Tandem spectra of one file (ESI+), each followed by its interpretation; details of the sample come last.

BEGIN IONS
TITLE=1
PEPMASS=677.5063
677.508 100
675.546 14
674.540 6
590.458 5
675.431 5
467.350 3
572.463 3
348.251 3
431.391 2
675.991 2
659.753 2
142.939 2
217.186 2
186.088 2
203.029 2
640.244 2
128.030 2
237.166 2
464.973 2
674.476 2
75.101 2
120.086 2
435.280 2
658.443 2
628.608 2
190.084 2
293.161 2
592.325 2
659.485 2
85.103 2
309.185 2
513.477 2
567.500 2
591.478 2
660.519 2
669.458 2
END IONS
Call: Tentative composition C37H70N2NaO7+. Another ion of the same compound would help confirm this. It comes off at 13.1 min.

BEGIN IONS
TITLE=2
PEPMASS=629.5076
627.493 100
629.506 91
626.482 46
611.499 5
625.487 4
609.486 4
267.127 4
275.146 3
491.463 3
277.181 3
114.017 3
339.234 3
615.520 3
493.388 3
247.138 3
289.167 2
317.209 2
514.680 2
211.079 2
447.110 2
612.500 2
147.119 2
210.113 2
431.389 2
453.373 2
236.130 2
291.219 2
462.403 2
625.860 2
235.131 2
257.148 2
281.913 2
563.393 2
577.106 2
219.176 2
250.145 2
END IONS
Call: Tentative composition C38H70NaO5+. It comes off at 12.9 min.

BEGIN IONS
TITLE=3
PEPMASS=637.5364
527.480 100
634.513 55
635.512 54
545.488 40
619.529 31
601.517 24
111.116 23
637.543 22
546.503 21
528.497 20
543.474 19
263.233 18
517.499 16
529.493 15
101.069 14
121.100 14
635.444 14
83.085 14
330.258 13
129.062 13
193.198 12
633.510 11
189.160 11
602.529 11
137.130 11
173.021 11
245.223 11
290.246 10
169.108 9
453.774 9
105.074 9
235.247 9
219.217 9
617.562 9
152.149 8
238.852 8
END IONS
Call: Tentatively the lipid MG 36:3;O2 (C39H72O6, [M+H]+). It comes off at 13.0 min.
Assigned peaks: 83.085 C6H11+; 111.116 C8H15+; 121.100 C9H13+; 517.499 C35H65O2+ (loss of C4H8O4); 527.480 C36H63O2+ (loss of C3H10O4); 529.493 C36H65O2+ (loss of C3H8O4); 543.474 C36H63O3+ (loss of C3H10O3); 545.488 C36H65O3+ (loss of C3H8O3); 546.503 C36H66O3+•; 601.517 C39H69O4+ (loss of 2 H2O); 602.529 C39H70O4+•; 619.529 C39H71O5+ (loss of H2O); 637.543 C39H73O6+ precursor

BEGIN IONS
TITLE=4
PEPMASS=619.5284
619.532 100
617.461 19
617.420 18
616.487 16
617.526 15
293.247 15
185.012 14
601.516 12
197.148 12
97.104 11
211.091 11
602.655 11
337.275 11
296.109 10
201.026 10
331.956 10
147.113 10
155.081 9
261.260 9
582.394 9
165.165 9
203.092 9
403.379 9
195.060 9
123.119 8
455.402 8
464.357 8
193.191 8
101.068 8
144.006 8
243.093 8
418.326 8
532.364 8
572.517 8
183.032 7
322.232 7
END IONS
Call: Tentative composition C39H71O5+. It comes off at 12.9 min.

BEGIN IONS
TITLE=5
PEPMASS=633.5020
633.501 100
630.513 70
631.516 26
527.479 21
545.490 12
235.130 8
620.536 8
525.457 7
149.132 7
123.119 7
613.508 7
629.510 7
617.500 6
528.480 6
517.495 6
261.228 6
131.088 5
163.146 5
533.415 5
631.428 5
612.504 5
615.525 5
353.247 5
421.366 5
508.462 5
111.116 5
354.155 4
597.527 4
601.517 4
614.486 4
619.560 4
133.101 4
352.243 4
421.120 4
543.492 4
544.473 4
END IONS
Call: Fragments with one fitting formula: 149.132 C11H17+, 133.101 C10H13+, 111.116 C8H15+. It comes off at 13.0 min.

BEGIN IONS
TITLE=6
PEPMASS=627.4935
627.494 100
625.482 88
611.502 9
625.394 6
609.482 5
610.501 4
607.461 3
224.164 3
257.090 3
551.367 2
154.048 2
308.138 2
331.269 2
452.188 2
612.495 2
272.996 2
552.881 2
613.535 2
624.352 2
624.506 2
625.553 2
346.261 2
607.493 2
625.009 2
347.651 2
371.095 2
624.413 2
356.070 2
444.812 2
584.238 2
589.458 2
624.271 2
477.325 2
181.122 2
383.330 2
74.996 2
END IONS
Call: Tentative composition C40H67O5+. This scan alone may not settle the call. It comes off at 13.0 min.

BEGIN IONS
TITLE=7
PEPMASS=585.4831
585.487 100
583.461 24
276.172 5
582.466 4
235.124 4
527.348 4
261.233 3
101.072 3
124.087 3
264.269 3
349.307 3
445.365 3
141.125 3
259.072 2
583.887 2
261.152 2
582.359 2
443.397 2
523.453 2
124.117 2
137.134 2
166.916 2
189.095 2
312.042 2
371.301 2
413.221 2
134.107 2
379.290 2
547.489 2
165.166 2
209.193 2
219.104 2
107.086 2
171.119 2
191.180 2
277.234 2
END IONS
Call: Tentative composition C38H65O4+. This scan alone may not settle the call. It comes off at 13.0 min.

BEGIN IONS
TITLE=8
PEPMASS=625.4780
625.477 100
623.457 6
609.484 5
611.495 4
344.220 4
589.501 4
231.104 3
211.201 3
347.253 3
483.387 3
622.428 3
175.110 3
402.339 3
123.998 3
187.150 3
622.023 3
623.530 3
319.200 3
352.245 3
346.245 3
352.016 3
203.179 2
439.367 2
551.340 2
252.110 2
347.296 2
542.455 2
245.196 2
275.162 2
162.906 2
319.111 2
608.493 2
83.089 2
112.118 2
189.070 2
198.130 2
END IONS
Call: The ion is C38H66NaO5+. Another ion of the same compound would help confirm this. It comes off at 12.9 min.

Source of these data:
Organism or sample type: Mus musculus
MS platform: maXis
Preparation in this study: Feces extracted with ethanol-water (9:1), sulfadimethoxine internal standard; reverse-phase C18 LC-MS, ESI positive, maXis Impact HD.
Sample: extract: ethanol-water (9:1); method: reverse phase C18, ESI positive, maXis Impact HD; health: FVB, NASH driven HCC, no IgA; genotype: Iga knockout; strain: FVB; time: 5 months; treatment: high-fat diet; material: feces; antibiotics: none
Dataset: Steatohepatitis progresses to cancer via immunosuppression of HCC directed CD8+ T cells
